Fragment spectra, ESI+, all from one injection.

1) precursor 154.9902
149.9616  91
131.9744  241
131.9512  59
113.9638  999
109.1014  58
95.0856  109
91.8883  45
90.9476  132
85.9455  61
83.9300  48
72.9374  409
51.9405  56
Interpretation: Reads as iron adduct ion (FeC4H7N2O+). It comes off at 147 s.

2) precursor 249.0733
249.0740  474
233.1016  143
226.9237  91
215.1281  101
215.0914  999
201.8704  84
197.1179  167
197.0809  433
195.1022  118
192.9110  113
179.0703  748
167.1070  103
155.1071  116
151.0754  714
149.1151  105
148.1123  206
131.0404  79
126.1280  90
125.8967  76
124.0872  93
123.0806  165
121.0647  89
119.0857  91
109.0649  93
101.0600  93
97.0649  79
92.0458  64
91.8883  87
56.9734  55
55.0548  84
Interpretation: Ion formula C11H14NaO5+; adduct and structure open. This ion alone may not settle the call. It comes off at 141 s.

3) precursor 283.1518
283.1515  999 (C13H24NaO5+ (precursor))
266.1442  43
265.1548  31
265.1413  233 (C13H22NaO4+ (loss of H2O))
247.1442  42
247.1324  12
209.1174  10 (C12H17O3+ (loss of CH7NaO2))
125.0597  12 (C7H9O2+)
123.0807  12 (C8H11O+)
99.0441  19 (C5H7O2+)
Interpretation: C13H24NaO5+; most likely C13H24O5 as [M+Na]+. No structure assigned. It comes off at 142 s.

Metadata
Organism: Homo sapiens
Instrument: Q Exactive
Method: positive mode, Q Exactive
Material: stool
Clinical group: schizophrenia
Title: Schizophrenia and aging study
Keywords: Metabolomics, Stool, LC/MS
